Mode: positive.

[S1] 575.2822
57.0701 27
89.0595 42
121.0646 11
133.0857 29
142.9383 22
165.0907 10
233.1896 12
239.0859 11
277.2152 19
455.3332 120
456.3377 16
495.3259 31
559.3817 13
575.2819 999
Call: Losses from the precursor: SO3 to 495.3259. Small ions: 133.0857 C6H13O3+, 121.0646 C8H9O+, 89.0595 C4H9O2+, 57.0701 C4H9+. Commonly read as 133.0857 (polyethylene glycol unit), 89.0595 (polyethylene glycol unit), though other structures fit. No confident formula. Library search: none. tR 6.6 min.

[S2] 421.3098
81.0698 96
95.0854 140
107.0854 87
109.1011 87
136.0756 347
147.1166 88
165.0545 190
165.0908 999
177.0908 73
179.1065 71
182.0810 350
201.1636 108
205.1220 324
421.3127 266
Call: Best ion formula, uncertain: C29H41O2+. Another ion of the same compound would help confirm this. (p = 0.69). tR 7.5 min.
Fragment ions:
421.3127 = C29H41O2+ precursor
205.1220 = C13H17O2+
201.1636 = C15H21+
179.1065 = C11H15O2+
177.0908 = C11H13O2+
165.0908 = C10H13O2+
147.1166 = C11H15+
109.1011 = C8H13+
107.0854 = C8H11+
95.0854 = C7H11+
81.0698 = C6H9+

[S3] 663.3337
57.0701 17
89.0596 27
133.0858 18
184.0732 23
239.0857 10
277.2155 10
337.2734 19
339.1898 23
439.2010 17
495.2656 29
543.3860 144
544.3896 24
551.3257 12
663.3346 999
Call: Best ion formula, uncertain: C31H47N6O10+. This spectrum alone may not be enough to confirm it. (p = 0.63). tR 6.7 min.
Fragment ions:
663.3346 = C31H47N6O10+ precursor
495.2656 = C20H39N4O10+ (C11H8N2 lost)
439.2010 = C28H27N2O3+
339.1898 = C15H25N5O4+•
337.2734 = C21H37O3+
277.2155 = C18H29O2+
239.0857 = C19H11+
133.0858 = C6H13O3+
89.0596 = C4H9O2+
57.0701 = C4H9+
Chance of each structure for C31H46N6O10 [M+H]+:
CC(NC(=O)C1CCCN1C(=O)C(NC(=O)C(Cc1ccccc1)NC(=O)C(N)CCC(=O)O)C(C)O)C(=O)NC(C(=O)O)C(C)C (in silico), p=0.10
other, p=0.90

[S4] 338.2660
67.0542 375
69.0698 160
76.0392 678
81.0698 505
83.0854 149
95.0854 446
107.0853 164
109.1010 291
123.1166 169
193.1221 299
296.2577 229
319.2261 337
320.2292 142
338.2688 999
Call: Best ion formula, uncertain: C20H36NO3+. (p = 0.80). tR 7.2 min.
Fragment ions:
338.2688 = C20H36NO3+ precursor
296.2577 = C18H34NO2+ (C2H2O lost)
193.1221 = C12H17O2+ (C8H19NO lost)
123.1166 = C9H15+
109.1010 = C8H13+
107.0853 = C8H11+
95.0854 = C7H11+
83.0854 = C6H11+
81.0698 = C6H9+
76.0392 = C2H6NO2+
69.0698 = C5H9+
67.0542 = C5H7+

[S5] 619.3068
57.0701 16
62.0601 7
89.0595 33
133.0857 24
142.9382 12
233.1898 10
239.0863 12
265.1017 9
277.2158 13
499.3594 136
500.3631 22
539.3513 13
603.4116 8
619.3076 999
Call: Best ion formula, uncertain: C28H52KO12+. Another ion of the same compound would help confirm this. tR 6.7 min.

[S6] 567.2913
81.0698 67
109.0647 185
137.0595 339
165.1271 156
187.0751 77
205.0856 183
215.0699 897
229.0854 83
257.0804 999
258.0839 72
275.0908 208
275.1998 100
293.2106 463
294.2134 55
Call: Small ions: 165.1271 C11H17O+, 137.0595 C8H9O2+, 109.0647 C7H9O+, 81.0698 C6H9+. No confident formula. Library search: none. tR 7.2 min.

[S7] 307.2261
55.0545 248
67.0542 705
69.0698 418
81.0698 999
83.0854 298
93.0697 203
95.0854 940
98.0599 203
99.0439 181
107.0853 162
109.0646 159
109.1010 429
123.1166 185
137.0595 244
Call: Ion formula C19H31O3+; adduct and structure open. A better scan would help confirm this. (p = 0.91). tR 7.1 min.
Fragment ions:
137.0595 = C8H9O2+ (C11H22O lost)
123.1166 = C9H15+ (C10H16O3 lost)
109.1010 = C8H13+ (C11H18O3 lost)
109.0646 = C7H9O+ (C12H22O2 lost)
107.0853 = C8H11+
99.0439 = C5H7O2+
95.0854 = C7H11+
93.0697 = C7H9+
83.0854 = C6H11+
81.0698 = C6H9+
69.0698 = C5H9+
67.0542 = C5H7+
55.0545 = C4H7+

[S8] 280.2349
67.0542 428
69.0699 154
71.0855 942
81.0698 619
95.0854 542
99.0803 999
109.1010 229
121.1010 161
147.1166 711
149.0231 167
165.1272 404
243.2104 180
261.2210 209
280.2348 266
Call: Ion formula C18H31O2+; adduct and structure open. The selected precursor is its M+1 isotope peak. (p = 0.94). tR 6.9 min.

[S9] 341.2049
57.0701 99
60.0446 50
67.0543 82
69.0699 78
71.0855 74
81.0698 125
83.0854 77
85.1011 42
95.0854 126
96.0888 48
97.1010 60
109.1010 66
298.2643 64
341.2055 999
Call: Small ions: 109.1010 C8H13+, 97.1010 C7H13+, 95.0854 C7H11+, 85.1011 C6H13+, 83.0854 C6H11+, 81.0698 C6H9+, 71.0855 C5H11+, 69.0699 C5H9+, 67.0543 C5H7+, 60.0446 C2H6NO+, 57.0701 C4H9+. No confident formula. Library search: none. tR 7.0 min.

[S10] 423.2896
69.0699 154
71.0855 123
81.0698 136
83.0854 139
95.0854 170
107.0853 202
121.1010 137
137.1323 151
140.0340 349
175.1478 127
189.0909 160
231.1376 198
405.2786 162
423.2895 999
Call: Ion formula C28H39O3+; adduct and structure open. (p = 1.00). tR 6.9 min.
Fragment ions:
423.2895 = C28H39O3+ precursor
405.2786 = C28H37O2+ (H2O lost)
231.1376 = C15H19O2+ (C13H20O lost)
189.0909 = C12H13O2+
175.1478 = C13H19+
137.1323 = C10H17+
107.0853 = C8H11+
95.0854 = C7H11+
83.0854 = C6H11+
81.0698 = C6H9+
71.0855 = C5H11+
69.0699 = C5H9+

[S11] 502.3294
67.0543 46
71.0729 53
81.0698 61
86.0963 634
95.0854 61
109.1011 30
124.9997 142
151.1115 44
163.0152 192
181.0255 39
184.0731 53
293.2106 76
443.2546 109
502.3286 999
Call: C26H49NO6P+; most likely C26H48NO6P as [M+H]+. No structure assigned. Likely class: Glycerophospholipids. (p = 0.71). tR 6.7 min.
Fragment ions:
502.3286 = C26H49NO6P+ precursor
443.2546 = C23H40O6P+ (C3H9N lost)
293.2106 = C18H29O3+
184.0731 = C5H15NO4P+
181.0255 = C5H10O5P+
163.0152 = C5H8O4P+
151.1115 = C10H15O+
124.9997 = C2H6O4P+
109.1011 = C8H13+
95.0854 = C7H11+
86.0963 = C5H12N+
81.0698 = C6H9+
67.0543 = C5H7+

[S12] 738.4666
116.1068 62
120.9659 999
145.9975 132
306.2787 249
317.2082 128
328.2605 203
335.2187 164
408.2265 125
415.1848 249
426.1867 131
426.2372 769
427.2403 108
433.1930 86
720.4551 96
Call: Best ion formula, uncertain: C38H70NNaO9P+. (p = 0.83). tR 7.3 min.
Fragment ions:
720.4551 = C38H68NNaO8P+ (H2O lost)
426.2372 = C20H38NNaO5P+
415.1848 = C18H33NaO7P+
408.2265 = C20H36NNaO4P+
335.2187 = C18H32NaO4+
328.2605 = C20H35NNaO+
317.2082 = C18H30NaO3+
306.2787 = C20H36NO+
145.9975 = C2H6NNaO3P+
116.1068 = C6H14NO+

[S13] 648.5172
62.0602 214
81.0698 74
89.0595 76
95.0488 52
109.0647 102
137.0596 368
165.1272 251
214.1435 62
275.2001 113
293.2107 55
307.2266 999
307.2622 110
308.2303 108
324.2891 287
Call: Best ion formula, uncertain: C39H70NO6+. (p = 0.63). tR 6.6 min.
Fragment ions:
324.2891 = C20H38NO2+
307.2622 = C20H35O2+
307.2266 = C19H31O3+
293.2107 = C18H29O3+
275.2001 = C18H27O2+
214.1435 = C11H20NO3+
165.1272 = C11H17O+
137.0596 = C8H9O2+
109.0647 = C7H9O+
95.0488 = C6H7O+
81.0698 = C6H9+

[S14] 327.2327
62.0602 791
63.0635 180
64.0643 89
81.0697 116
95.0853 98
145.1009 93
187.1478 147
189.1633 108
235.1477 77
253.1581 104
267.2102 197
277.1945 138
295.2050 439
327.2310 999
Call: Small ions: 145.1009 C11H13+, 95.0853 C7H11+, 81.0697 C6H9+, 62.0602 C2H8NO+. No confident formula. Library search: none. tR 7.4 min.

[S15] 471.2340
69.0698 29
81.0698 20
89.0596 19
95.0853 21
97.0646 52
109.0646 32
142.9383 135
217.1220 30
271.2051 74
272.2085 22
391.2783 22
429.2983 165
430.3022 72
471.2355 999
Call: Losses from the precursor: SO3 to 391.2783. Small ions: 109.0646 C7H9O+, 97.0646 C6H9O+, 95.0853 C7H11+, 89.0596 C4H9O2+, 81.0698 C6H9+, 69.0698 C5H9+. No confident formula. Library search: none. tR 7.3 min.

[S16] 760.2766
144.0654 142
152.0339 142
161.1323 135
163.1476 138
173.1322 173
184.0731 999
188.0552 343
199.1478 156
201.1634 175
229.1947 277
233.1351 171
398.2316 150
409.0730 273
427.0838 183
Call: Small ions: 173.1322 C13H17+, 163.1476 C12H19+, 161.1323 C12H17+, 144.0654 C6H10NO3+. No confident formula. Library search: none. tR 6.6 min.

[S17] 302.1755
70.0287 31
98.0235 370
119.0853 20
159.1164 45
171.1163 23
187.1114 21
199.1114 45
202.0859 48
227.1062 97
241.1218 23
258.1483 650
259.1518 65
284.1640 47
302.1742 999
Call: C18H24NO3+; most likely C18H23NO3 as [M+H]+. No structure assigned. (p = 0.84). tR 7.3 min.
Fragment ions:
302.1742 = C18H24NO3+ precursor
284.1640 = C18H22NO2+ (H2O lost)
258.1483 = C16H20NO2+ (C2H4O lost)
227.1062 = C15H15O2+ (C3H9NO lost)
202.0859 = C12H12NO2+ (C6H12O lost)
199.1114 = C14H15O+ (C4H9NO2 lost)
159.1164 = C12H15+ (C6H9NO3 lost)
98.0235 = C4H4NO2+
70.0287 = C3H4NO+

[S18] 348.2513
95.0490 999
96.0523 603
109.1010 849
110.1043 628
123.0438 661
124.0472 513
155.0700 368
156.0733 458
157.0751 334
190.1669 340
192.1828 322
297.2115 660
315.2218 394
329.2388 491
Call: Best ion formula, uncertain: C19H35NNaO3+. Another ion of the same compound would help confirm this. Much of the strong signal is not assigned to this ion. tR 7.4 min.

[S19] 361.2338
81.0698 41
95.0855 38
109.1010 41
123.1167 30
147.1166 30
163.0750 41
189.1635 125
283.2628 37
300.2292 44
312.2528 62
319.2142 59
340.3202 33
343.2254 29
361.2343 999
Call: Small ions: 147.1166 C11H15+, 123.1167 C9H15+, 109.1010 C8H13+, 95.0855 C7H11+, 81.0698 C6H9+. No confident formula. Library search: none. tR 6.8 min.

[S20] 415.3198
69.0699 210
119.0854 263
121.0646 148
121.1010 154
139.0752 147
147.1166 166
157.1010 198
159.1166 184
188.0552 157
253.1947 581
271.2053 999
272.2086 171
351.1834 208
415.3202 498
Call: Likely diosgenin, CC1CCC2(OC1)OC1CC3C4CC=C5CC(O)CCC5(C)C4CCC3(C)C1C2C or a close isomer (C27H42O3, [M+H]+). (p = 0.74). tR 6.8 min.
Fragment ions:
415.3202 = C27H43O3+ precursor
271.2053 = C19H27O+ (C8H16O2 lost)
253.1947 = C19H25+ (C8H18O3 lost)
159.1166 = C12H15+
157.1010 = C12H13+
147.1166 = C11H15+
139.0752 = C8H11O2+
121.0646 = C8H9O+
119.0854 = C9H11+
69.0699 = C5H9+
Chance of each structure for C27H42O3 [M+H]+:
diosgenin, CC1CCC2(OC1)OC1CC3C4CC=C5CC(O)CCC5(C)C4CCC3(C)C1C2C, p=0.22
CC1CCC2(OC1)OC1CC3C4CC(O)C5CC=CCC5(C)C4CCC3(C)C1C2C, p=0.07
Pseudodiosgenin, CC1=C(CCC(C)CO)OC2CC3C4CC=C5CC(O)CCC5(C)C4CCC3(C)C12, p=0.04
other, p=0.67

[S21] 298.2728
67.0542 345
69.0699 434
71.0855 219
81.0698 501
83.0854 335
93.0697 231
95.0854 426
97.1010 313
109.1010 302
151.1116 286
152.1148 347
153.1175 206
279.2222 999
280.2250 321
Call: Ion formula C18H36NO2+; adduct and structure open. (p = 0.94). tR 6.8 min.
Fragment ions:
151.1116 = C10H15O+ (C8H21NO lost)
109.1010 = C8H13+ (C10H23NO2 lost)
97.1010 = C7H13+
95.0854 = C7H11+
93.0697 = C7H9+
83.0854 = C6H11+
81.0698 = C6H9+
71.0855 = C5H11+
69.0699 = C5H9+
67.0542 = C5H7+

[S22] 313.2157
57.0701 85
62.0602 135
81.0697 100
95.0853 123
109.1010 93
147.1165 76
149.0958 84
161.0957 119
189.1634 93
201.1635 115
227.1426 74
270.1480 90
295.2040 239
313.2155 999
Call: Ion formula C21H29O2+; adduct and structure open. (p = 1.00). tR 7.4 min.
Fragment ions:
313.2155 = C21H29O2+ precursor
227.1426 = C16H19O+ (C5H10O lost)
201.1635 = C15H21+ (C6H8O2 lost)
189.1634 = C14H21+ (C7H8O2 lost)
161.0957 = C11H13O+ (C10H16O lost)
149.0958 = C10H13O+ (C11H16O lost)
147.1165 = C11H15+ (C10H14O2 lost)
109.1010 = C8H13+
95.0853 = C7H11+
81.0697 = C6H9+
57.0701 = C4H9+

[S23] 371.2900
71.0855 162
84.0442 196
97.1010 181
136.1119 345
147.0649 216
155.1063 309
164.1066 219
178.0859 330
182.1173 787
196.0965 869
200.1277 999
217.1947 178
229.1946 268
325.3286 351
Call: C20H39N2O4+; most likely C20H35NO4 as [M+NH4]+. No structure assigned. Likely class: Fatty Acyls. A better scan would help confirm this. (p = 0.77). tR 7.4 min.
Fragment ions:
229.1946 = C17H25+ (C3H14N2O4 lost)
200.1277 = C10H18NO3+ (C10H21NO lost)
196.0965 = C10H14NO3+ (C10H25NO lost)
182.1173 = C10H16NO2+ (C10H23NO2 lost)
178.0859 = C10H12NO2+ (C10H27NO2 lost)
164.1066 = C10H14NO+
155.1063 = C9H15O2+
147.0649 = C6H11O4+
136.1119 = C9H14N+
97.1010 = C7H13+
84.0442 = C4H6NO+
71.0855 = C5H11+

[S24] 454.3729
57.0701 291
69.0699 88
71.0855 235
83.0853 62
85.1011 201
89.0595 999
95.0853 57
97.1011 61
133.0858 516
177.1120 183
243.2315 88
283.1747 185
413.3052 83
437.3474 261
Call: [M+NH4]+ of C23H48O7; a weak lead is CCCCCCCCCCCOCCOCCOCCOCCOCCOCCO or something close to it. (p = 0.64). tR 6.9 min.
Fragment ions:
437.3474 = C23H49O7+ (NH3 lost)
283.1747 = C12H27O7+ (C11H25N lost)
243.2315 = C15H31O2+
177.1120 = C8H17O4+
133.0858 = C6H13O3+
97.1011 = C7H13+
95.0853 = C7H11+
89.0595 = C4H9O2+
85.1011 = C6H13+
83.0853 = C6H11+
71.0855 = C5H11+
69.0699 = C5H9+
57.0701 = C4H9+
Chance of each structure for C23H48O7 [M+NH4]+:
CCCCCCCCCCCOCCOCCOCCOCCOCCOCCO, p=0.64
other, p=0.36

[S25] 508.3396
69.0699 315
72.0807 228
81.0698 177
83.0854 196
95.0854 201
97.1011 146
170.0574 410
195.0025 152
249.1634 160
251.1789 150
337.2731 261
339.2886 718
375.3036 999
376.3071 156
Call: Best ion formula, uncertain: C32H46NO4+. A better scan would help confirm this. (p = 0.63). tR 6.6 min.
Fragment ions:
375.3036 = C28H39+ (C4H7NO4 lost)
339.2886 = C21H39O3+ (C11H7NO lost)
337.2731 = C21H37O3+ (C11H9NO lost)
251.1789 = C19H23+
249.1634 = C19H21+
170.0574 = C8H10O4+•
97.1011 = C7H13+
95.0854 = C7H11+
83.0854 = C6H11+
81.0698 = C6H9+
72.0807 = C4H10N+
69.0699 = C5H9+

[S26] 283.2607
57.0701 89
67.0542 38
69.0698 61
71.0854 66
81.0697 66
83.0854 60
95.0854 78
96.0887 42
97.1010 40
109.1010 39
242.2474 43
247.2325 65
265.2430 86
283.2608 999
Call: Small ions: 83.0854 C6H11+, 81.0697 C6H9+, 71.0854 C5H11+, 69.0698 C5H9+, 67.0542 C5H7+, 57.0701 C4H9+. No confident formula. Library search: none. tR 7.4 min.

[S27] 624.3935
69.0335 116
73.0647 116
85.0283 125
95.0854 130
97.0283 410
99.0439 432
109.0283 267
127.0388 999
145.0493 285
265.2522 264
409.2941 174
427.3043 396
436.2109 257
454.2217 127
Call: [M+NH4]+ of C30H54O12; a weak lead is CCCCCCCCC=CCCCCCCCC(=O)OCC1OC(OC2OC(CO)C(O)C(O)C2O)C(O)C(O)C1O or something close to it. (p = 0.51). tR 6.8 min.
Fragment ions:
427.3043 = C24H43O6+ (C6H15NO6 lost)
265.2522 = C18H33O+
145.0493 = C6H9O4+
127.0388 = C6H7O3+
109.0283 = C6H5O2+
99.0439 = C5H7O2+
97.0283 = C5H5O2+
95.0854 = C7H11+
85.0283 = C4H5O2+
73.0647 = C4H9O+
69.0335 = C4H5O+

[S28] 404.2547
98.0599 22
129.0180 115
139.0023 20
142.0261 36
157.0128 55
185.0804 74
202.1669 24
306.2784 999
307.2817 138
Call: Tentatively the lipid FA 18:2 amide of ethanolamine phosphate (C20H38NO5P, [M+H]+). (p = 0.57). tR 7.5 min.
Fragment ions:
306.2784 = C20H36NO+ (H3PO4 lost)

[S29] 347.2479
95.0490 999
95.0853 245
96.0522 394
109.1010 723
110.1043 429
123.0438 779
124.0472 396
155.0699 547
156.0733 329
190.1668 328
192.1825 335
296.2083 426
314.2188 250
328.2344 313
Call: Small ions: 123.0438 C7H7O2+, 109.1010 C8H13+, 95.0853 C7H11+, 95.0490 C6H7O+. No confident formula. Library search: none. tR 7.3 min.

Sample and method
Organism: Alternaria
Instrument: Q Exactive
Method: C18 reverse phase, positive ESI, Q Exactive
Extract: ethyl acetate
Material: fungal culture extract
Time: 3 weeks
Data set: Chemical and Genetic Fungal Diversity
Keywords: LCMS, ALTERNARIA
Accession: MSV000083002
